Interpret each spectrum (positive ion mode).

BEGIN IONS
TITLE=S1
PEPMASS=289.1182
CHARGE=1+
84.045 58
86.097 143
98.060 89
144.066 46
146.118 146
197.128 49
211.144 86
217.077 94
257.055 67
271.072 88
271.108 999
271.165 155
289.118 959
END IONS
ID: Best ion formula, uncertain: C15H17N2O4+. RT 177 s.
Peaks:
289.118 C15H17N2O4+ precursor
271.108 C15H15N2O3+ loss of H2O
217.077 C15H9N2+ loss of H8O4
144.066 C6H10NO3+ loss of C9H7NO
98.060 C5H8NO+ loss of C10H9NO3
86.097 C5H12N+
84.045 C4H6NO+

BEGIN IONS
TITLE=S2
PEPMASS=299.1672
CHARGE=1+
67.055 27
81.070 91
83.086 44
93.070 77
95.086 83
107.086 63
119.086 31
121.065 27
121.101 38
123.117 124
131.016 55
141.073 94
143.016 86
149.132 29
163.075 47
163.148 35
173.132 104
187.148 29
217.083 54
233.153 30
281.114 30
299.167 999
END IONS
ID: Best ion formula, uncertain: C16H27O3S+. This scan alone may not settle the call. RT 175 s.
Peaks:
299.167 C16H27O3S+ precursor
233.153 C15H21O2+ loss of CH6OS
187.148 C14H19+ loss of C2H8O3S
173.132 C13H17+ loss of C3H10O3S
163.148 C12H19+ loss of C4H8O3S
163.075 C10H11O2+ loss of C6H16OS
149.132 C11H17+ loss of C5H10O3S
143.016 C6H7O2S+ loss of C10H20O
141.073 C8H13S+ loss of C8H14O3
131.016 C5H7O2S+ loss of C11H20O
123.117 C9H15+ loss of C7H12O3S
121.101 C9H13+ loss of C7H14O3S
121.065 C8H9O+ loss of C8H18O2S
119.086 C9H11+ loss of C7H16O3S
107.086 C8H11+ loss of C8H16O3S
95.086 C7H11+
93.070 C7H9+
83.086 C6H11+
81.070 C6H9+
67.055 C5H7+

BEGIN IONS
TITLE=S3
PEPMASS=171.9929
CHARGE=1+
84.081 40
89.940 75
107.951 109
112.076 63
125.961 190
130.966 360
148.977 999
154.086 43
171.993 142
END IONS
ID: Likely inorganic or metal-containing ion. RT 179 s.

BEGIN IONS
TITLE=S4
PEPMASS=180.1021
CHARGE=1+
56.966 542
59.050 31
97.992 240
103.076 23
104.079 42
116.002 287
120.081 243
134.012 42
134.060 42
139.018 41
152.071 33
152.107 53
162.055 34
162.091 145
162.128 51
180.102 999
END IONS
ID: Ion C10H14NO2+, likely [M+H]+ of C10H13NO2; structure open. RT 171 s.

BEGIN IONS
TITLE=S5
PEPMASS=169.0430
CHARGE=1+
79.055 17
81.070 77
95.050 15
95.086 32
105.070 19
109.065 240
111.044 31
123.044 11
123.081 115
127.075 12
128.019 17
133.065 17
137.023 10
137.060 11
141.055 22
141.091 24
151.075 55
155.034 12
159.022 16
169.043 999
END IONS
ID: Low-mass fragments fit 109.065 C7H9O+, 105.070 C8H9+, 95.050 C6H7O+, 81.070 C6H9+. No formula scored well. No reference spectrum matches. RT 179 s.

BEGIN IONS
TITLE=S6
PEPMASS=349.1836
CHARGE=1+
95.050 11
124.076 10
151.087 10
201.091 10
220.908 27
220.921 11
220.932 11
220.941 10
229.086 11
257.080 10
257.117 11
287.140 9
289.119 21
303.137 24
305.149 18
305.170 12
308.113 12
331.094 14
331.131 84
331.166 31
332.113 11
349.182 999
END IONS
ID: Composition C14H30NaO8+; not identified further. Another ion of the same compound would help confirm this. RT 179 s.

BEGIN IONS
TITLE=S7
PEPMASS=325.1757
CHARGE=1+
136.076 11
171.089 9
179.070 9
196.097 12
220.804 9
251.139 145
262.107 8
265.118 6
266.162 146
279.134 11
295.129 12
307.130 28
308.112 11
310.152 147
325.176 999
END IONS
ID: Ion C16H25N2O5+, likely [M+H]+ of C16H24N2O5; structure open. RT 167 s.
Chance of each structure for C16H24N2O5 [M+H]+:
COC1=C(NC2=CCCCC2)CC(O)(CO)CC1=NCC(=O)O (in silico): 0.15
other: 0.85
Peaks:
325.176 C16H25N2O5+ precursor
310.152 C15H22N2O5+•
295.129 C14H19N2O5+ loss of C2H6
279.134 C14H19N2O4+ loss of C2H6O
266.162 C14H22N2O3+•
265.118 C13H17N2O4+ loss of C3H8O
262.107 C14H16NO4+ loss of C2H9NO
251.139 C13H19N2O3+ loss of C3H6O2
196.097 C10H14NO3+ loss of C6H11NO2
179.070 C10H11O3+ loss of C6H14N2O2
136.076 C8H10NO+ loss of C8H15NO4

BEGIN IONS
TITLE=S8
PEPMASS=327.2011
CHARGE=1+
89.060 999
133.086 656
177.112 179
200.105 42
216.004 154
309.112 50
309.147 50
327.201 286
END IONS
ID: Tentatively heptaethylene glycol, OCCOCCOCCOCCOCCOCCOCCO or a related isomer (C14H30O8, [M+H]+). RT 178 s.
Chance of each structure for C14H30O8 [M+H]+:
heptaethylene glycol, OCCOCCOCCOCCOCCOCCOCCO: 0.13
other: 0.87
Peaks:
327.201 C14H31O8+ precursor
177.112 C8H17O4+ loss of C6H14O4
133.086 C6H13O3+ loss of C8H18O5
89.060 C4H9O2+

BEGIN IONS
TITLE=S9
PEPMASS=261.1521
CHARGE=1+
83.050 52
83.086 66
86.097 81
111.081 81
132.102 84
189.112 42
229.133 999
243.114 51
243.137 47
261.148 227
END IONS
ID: Best ion formula, uncertain: C12H22NO5+. What was isolated is the M+1 isotope of that ion. RT 180 s.

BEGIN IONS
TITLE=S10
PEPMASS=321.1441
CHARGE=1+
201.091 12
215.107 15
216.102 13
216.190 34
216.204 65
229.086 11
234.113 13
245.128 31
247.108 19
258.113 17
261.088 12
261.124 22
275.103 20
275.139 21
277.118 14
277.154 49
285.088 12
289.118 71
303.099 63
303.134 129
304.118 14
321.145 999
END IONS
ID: Best ion formula, uncertain: C16H21N2O5+. RT 177 s.
Peaks:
321.145 C16H21N2O5+ precursor
304.118 C16H18NO5+ loss of NH3
303.134 C16H19N2O4+ loss of H2O
289.118 C15H17N2O4+ loss of CH4O
277.154 C15H21N2O3+ loss of CO2
277.118 C14H17N2O4+ loss of C2H4O
275.139 C15H19N2O3+ loss of CH2O2
275.103 C14H15N2O4+ loss of C2H6O
261.124 C14H17N2O3+ loss of C2H4O2
261.088 C13H13N2O4+ loss of C3H8O
258.113 C15H16NO3+ loss of CH5NO2
247.108 C13H15N2O3+ loss of C3H6O2
245.128 C14H17N2O2+ loss of C2H4O3
234.113 C13H16NO3+ loss of C3H5NO2
229.086 C14H13O3+ loss of C2H8N2O2
216.102 C13H14NO2+ loss of C3H7NO3
215.107 C14H15O2+ loss of C2H6N2O3
201.091 C13H13O2+ loss of C3H8N2O3

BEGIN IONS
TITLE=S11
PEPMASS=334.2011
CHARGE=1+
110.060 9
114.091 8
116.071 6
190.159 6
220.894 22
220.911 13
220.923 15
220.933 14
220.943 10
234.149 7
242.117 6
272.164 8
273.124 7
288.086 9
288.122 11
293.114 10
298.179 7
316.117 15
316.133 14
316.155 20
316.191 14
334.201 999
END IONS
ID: Best ion formula, uncertain: C19H28NO4+. This scan alone may not settle the call. RT 170 s.

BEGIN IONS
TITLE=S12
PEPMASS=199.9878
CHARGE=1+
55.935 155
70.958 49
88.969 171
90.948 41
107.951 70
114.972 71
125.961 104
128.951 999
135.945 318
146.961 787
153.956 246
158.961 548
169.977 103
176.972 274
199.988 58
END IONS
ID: Likely inorganic or metal-containing ion. RT 176 s.

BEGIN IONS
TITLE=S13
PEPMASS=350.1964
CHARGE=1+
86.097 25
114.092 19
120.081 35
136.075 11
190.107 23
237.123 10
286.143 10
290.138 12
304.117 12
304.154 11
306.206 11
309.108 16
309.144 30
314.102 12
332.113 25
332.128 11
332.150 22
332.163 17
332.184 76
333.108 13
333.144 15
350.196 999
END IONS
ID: Precursor loses CO2 to 306.206. Low-mass fragments fit 120.081 C8H10N+, 114.092 C6H12NO+, 86.097 C5H12N+. No formula scored well. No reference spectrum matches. RT 168 s.

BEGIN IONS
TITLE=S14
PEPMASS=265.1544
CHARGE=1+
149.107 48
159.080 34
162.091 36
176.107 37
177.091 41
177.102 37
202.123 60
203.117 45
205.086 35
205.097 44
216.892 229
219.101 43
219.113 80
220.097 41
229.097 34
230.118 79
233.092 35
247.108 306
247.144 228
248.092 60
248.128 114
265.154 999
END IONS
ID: Best ion formula, uncertain: C14H21N2O3+. RT 173 s.
Peaks:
265.154 C14H21N2O3+ precursor
248.128 C14H18NO3+ loss of NH3
247.144 C14H19N2O2+ loss of H2O
230.118 C14H16NO2+ loss of H2O + NH3
220.097 C12H14NO3+ loss of C2H7N
219.113 C12H15N2O2+ loss of C2H6O
219.101 C13H15O3+ loss of CH6N2
205.097 C11H13N2O2+ loss of C3H8O
205.086 C12H13O3+ loss of C2H8N2
203.117 C12H15N2O+ loss of C2H6O2
202.123 C13H16NO+ loss of CH5NO2
177.102 C10H13N2O+ loss of C4H8O2
177.091 C11H13O2+ loss of C3H8N2O
176.107 C11H14NO+ loss of C3H7NO2
162.091 C10H12NO+ loss of C4H9NO2
159.080 C11H11O+ loss of C3H10N2O2
149.107 C9H13N2+ loss of C5H8O3

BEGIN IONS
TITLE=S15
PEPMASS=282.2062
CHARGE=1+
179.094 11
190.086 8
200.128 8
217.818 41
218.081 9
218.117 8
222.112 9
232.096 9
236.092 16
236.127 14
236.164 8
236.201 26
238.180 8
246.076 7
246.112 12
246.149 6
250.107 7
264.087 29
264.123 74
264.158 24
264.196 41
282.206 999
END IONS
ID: Best ion formula, uncertain: C16H28NO3+. Another ion of the same compound would help confirm this. RT 172 s.

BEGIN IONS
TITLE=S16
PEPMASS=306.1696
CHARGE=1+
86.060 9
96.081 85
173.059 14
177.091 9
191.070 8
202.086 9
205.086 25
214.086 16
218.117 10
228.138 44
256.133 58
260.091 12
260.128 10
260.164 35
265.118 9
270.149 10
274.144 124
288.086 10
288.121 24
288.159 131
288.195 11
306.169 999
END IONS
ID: Ion C17H24NO4+, likely [M+H]+ of C17H23NO4; structure open. RT 177 s.
Peaks:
306.169 C17H24NO4+ precursor
288.159 C17H22NO3+ loss of H2O
274.144 C16H20NO3+ loss of CH4O
270.149 C17H20NO2+ loss of 2 H2O
260.164 C16H22NO2+ loss of CH2O2
260.128 C15H18NO3+ loss of C2H6O
256.133 C16H18NO2+ loss of CH6O2
228.138 C15H18NO+ loss of C2H6O3
218.117 C13H16NO2+ loss of C4H8O2
205.086 C12H13O3+ loss of C5H11NO
202.086 C12H12NO2+ loss of C5H12O2
191.070 C11H11O3+ loss of C6H13NO
177.091 C11H13O2+ loss of C6H11NO2
173.059 C11H9O2+ loss of C6H15NO2
96.081 C6H10N+
86.060 C4H8NO+

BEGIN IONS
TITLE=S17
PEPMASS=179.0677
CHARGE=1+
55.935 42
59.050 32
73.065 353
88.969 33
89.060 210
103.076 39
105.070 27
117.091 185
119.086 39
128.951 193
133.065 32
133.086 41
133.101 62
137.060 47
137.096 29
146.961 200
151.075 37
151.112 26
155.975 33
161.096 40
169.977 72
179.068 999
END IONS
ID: Best ion formula, uncertain: C8H12NaO3+. This scan alone may not settle the call. RT 174 s.

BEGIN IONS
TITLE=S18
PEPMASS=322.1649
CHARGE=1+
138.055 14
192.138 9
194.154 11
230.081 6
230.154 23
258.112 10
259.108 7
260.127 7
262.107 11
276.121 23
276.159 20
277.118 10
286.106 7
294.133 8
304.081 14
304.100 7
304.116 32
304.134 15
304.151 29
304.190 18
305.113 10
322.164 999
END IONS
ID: Best ion formula, uncertain: C17H24NO5+. This scan alone may not settle the call. RT 173 s.

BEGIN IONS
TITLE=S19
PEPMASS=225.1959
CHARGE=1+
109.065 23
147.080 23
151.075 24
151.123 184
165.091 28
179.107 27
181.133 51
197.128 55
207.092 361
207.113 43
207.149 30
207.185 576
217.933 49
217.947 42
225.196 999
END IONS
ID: Best ion formula, uncertain: C13H25N2O+. The call may need more than this one scan. RT 174 s.
Peaks:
225.196 C13H25N2O+ precursor
207.185 C13H23N2+ loss of H2O
181.133 C10H17N2O+ loss of C3H8
151.123 C9H15N2+ loss of C4H10O
109.065 C7H9O+ loss of C6H16N2

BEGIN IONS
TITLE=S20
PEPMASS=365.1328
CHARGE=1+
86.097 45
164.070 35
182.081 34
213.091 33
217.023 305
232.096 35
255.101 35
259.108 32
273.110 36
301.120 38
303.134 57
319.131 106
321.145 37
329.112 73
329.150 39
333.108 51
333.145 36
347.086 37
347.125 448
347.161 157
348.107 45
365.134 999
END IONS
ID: Best ion formula, uncertain: C17H21N2O7+. RT 171 s.
Peaks:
365.134 C17H21N2O7+ precursor
347.125 C17H19N2O6+ loss of H2O
333.108 C16H17N2O6+ loss of CH4O
321.145 C16H21N2O5+ loss of CO2
303.134 C16H19N2O4+ loss of CH2O3
259.108 C14H15N2O3+ loss of C3H6O4
232.096 C13H14NO3+ loss of C4H7NO4
217.023 C7H7NO7+•
213.091 C14H13O2+ loss of C3H8N2O5
182.081 C9H12NO3+ loss of C8H9NO4
164.070 C9H10NO2+
86.097 C5H12N+

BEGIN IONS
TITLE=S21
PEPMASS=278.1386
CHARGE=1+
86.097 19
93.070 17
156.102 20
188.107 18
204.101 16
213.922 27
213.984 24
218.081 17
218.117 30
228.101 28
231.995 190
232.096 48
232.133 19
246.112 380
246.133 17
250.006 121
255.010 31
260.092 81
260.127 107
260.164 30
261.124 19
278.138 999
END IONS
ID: Composition C15H20NO4+; not identified further. RT 166 s.

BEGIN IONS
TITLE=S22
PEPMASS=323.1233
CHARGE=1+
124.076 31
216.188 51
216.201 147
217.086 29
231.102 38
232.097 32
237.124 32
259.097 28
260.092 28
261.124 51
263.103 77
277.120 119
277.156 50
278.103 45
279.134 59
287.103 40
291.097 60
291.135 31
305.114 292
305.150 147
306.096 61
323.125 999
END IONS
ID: Ion C15H19N2O6+, likely [M+H]+ of C15H18N2O6; structure open. This scan alone may not settle the call. RT 169 s.
Peaks:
323.125 C15H19N2O6+ precursor
305.114 C15H17N2O5+ loss of H2O
287.103 C15H15N2O4+ loss of 2 H2O
279.134 C14H19N2O4+ loss of CO2
278.103 C14H16NO5+ loss of CH3NO
277.120 C14H17N2O4+ loss of CH2O2
263.103 C13H15N2O4+ loss of C2H4O2
261.124 C14H17N2O3+ loss of CH2O3
260.092 C14H14NO4+ loss of CH5NO2
237.124 C12H17N2O3+ loss of C3H2O3
232.097 C13H14NO3+ loss of C2H5NO3
231.102 C14H15O3+ loss of CH4N2O3
217.086 C13H13O3+ loss of C2H6N2O3
124.076 C7H10NO+ loss of C8H9NO5

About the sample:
Source given for the study: environmental samples
Preparation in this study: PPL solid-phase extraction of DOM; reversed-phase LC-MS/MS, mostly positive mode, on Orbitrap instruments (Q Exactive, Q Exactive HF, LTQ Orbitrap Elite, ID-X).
Method: laboratory 8
Material: algae extract 45% in marine DOM
Extract: PPL solid-phase extraction
Title: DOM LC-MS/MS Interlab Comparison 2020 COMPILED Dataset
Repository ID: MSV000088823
